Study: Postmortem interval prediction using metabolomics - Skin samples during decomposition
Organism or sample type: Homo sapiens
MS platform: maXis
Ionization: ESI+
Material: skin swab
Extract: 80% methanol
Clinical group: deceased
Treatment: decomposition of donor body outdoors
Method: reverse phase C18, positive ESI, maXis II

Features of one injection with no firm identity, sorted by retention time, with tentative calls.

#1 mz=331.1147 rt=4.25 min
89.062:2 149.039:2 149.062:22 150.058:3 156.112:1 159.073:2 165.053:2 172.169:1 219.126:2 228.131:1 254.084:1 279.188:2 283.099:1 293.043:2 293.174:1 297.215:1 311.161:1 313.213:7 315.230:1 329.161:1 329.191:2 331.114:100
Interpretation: Tentative composition C18H19O6+. This scan alone may not settle the call.

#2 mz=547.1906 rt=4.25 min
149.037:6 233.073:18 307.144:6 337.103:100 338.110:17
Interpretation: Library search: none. Ranked ion formulas (unconfirmed): C26H31N2O11+, score 0.08.

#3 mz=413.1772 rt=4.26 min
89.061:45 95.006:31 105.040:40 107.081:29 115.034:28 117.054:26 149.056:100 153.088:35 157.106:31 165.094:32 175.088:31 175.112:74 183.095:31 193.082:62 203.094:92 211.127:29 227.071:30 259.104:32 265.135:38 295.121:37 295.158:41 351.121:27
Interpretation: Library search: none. Formula: undetermined. Fragments with one fitting formula: 117.054 C5H9O3+, 89.061 C4H9O2+.

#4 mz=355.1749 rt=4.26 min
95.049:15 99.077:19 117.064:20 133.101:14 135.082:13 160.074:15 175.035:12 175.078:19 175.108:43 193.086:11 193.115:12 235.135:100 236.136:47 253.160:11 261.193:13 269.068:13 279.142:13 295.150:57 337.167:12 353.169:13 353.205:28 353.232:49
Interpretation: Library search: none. Formula: undetermined. Mass differences fit H2O to 337.167. Fragments with one fitting formula: 117.064 C4H9N2O2+.

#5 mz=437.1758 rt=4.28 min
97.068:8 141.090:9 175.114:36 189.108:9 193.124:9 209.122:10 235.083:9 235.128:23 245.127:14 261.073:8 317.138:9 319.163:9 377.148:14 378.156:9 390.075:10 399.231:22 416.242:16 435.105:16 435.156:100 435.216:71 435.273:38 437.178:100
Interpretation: Tentative composition C20H30NaO9+. This scan alone may not settle the call. Some main peaks are unassigned, so the spectrum may be mixed.

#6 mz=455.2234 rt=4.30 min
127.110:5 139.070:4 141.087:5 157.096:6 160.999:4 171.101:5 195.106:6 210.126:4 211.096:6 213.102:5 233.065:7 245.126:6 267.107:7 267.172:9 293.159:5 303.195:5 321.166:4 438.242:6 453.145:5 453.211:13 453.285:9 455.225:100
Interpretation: Ion formula C21H36NaO9+; adduct and structure open. This ion alone may not settle the call.

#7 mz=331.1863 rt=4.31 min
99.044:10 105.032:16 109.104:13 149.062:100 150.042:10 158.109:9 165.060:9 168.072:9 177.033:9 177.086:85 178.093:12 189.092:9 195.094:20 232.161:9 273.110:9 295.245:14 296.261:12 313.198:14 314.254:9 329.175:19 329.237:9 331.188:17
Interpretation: Tentative composition C20H27O4+. This scan alone may not settle the call. Some main peaks are unassigned, so the spectrum may be mixed.

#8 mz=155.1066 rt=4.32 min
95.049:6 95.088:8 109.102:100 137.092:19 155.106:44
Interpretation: Ion C9H15O2+, likely [M+H]+ of C9H14O2; structure open. This scan alone may not settle the call.
Possible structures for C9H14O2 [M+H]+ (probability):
- 0.34 4-methyl-2-propan-2-yl-2,3-dihydropyran-6-one, CC1=CC(=O)OC(C(C)C)C1
- 0.14 2-nonen-4-olide, CCCCCC1C=CC(=O)O1
- 0.03 2-butan-2-yl-2,3-dihydropyran-6-one, CCC(C)C1CC=CC(=O)O1
- 0.03 2-butyl-3-methyl-2H-furan-5-one, CCCCC1OC(=O)C=C1C
- 0.03 2-(3-methylcyclohexen-1-yl)acetic acid, CC1C=C(CC(=O)O)CCC1
- 0.43 other

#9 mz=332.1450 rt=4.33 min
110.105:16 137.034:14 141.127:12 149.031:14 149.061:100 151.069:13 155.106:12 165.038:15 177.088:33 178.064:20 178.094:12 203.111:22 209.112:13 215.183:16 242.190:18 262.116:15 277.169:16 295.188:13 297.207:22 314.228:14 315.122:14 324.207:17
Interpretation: Tentative composition C18H22NO5+. This scan alone may not settle the call.

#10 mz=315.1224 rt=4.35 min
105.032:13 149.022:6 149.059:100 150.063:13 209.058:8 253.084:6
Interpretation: Fragments: 209.058 C14H9O2+, 149.059 C9H9O2+, 105.032 C7H5O+. Likely Diethylene glycol dibenzoate, O=C(OCCOCCOC(=O)c1ccccc1)c1ccccc1 (C18H18O5, [M+H]+).
Possible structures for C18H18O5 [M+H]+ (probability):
- 0.81 Diethylene glycol dibenzoate, O=C(OCCOCCOC(=O)c1ccccc1)c1ccccc1
- 0.19 other

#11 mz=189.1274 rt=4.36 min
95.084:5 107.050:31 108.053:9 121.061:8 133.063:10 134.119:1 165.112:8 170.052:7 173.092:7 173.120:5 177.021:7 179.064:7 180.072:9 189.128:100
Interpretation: Tentative composition C13H17O+. May be an in-source fragment.

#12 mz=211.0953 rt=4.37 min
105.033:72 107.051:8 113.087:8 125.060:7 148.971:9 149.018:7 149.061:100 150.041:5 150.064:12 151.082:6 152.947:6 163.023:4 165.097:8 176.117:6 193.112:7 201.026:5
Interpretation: Likely 2-(2-Hydroxyethoxy)ethyl benzoate, O=C(OCCOCCO)c1ccccc1 (C11H14O4, [M+H]+). Class: Benzene and substituted derivatives. This scan alone may not settle the call.
Possible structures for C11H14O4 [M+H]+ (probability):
- 0.77 2-(2-Hydroxyethoxy)ethyl benzoate, O=C(OCCOCCO)c1ccccc1
- 0.23 other

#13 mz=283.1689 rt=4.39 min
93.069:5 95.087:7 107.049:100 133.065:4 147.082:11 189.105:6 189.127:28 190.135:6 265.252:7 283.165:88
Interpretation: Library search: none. Ranked ion formulas (unconfirmed): C19H23O2+, score 0.91; C16H27O2S+, score 0.09. Top candidate: [M+H]+ of C19H22O2. Assuming C19H23O2+: fragments: 189.127 C13H17O+, 107.049 C7H7O+.

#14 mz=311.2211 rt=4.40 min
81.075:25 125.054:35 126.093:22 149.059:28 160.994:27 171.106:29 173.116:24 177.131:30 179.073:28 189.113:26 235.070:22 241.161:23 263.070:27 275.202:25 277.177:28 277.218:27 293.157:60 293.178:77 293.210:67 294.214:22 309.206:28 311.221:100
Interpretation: Ion formula C18H31O4+; adduct and structure open. This scan alone may not settle the call. Some main peaks are unassigned, so the spectrum may be mixed.

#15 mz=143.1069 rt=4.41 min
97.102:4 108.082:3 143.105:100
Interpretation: Ion C8H15O2+, likely [M+H]+ of C8H14O2; structure open. This scan alone may not settle the call.
Possible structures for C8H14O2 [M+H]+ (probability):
- 0.29 Cyclohexylacetic acid, O=C(O)CC1CCCCC1
- 0.04 4,5,6-trimethyloxan-2-one, CC1CC(=O)OC(C)C1C
- 0.03 3-ethyl-5-methyloxan-2-one, CCC1CC(C)COC1=O
- 0.64 other

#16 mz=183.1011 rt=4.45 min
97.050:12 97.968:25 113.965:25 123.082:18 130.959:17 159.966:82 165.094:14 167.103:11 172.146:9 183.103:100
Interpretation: Tentative composition C10H15O3+. This scan alone may not settle the call. Some main peaks are unassigned, so the spectrum may be mixed.

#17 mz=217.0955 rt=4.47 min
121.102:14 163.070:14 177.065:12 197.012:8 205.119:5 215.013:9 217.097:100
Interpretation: Tentative composition C8H19NaO3P+. This ion alone may not settle the call.

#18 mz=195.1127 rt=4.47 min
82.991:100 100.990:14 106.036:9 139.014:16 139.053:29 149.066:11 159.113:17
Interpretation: Ion C8H20O3P+, likely [M+H]+ of C8H19O3P; structure open. This scan alone may not settle the call.
Possible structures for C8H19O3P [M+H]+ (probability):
- 0.10 dibutyl hydrogen phosphite, CCCCOP(O)OCCCC
- 0.90 other

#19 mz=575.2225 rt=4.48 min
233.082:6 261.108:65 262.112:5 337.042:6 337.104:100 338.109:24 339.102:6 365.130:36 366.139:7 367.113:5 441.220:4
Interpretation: Ion C31H36NaO9+, likely [M+Na]+ of C31H36O9; structure open.

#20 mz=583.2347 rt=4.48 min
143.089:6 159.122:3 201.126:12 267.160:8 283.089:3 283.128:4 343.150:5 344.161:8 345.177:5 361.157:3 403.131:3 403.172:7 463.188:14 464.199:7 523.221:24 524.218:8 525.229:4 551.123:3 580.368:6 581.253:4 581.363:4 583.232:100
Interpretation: Fragment formulas: 403.172 C20H28NaO7+, 343.150 C18H24NaO5+. Tentative composition C26H40NaO13+.

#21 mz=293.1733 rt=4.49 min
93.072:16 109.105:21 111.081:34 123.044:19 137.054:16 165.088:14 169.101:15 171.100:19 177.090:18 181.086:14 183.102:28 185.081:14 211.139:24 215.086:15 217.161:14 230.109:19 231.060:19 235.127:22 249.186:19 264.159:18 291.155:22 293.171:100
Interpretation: Tentative composition C17H25O4+. This scan alone may not settle the call.

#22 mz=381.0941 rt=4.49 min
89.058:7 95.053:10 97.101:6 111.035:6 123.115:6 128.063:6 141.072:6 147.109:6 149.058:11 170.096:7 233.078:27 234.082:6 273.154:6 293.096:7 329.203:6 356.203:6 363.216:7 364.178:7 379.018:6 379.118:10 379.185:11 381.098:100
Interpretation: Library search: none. Formula: undetermined. Fragments with one fitting formula: 97.101 C7H13+, 89.058 C4H9O2+.
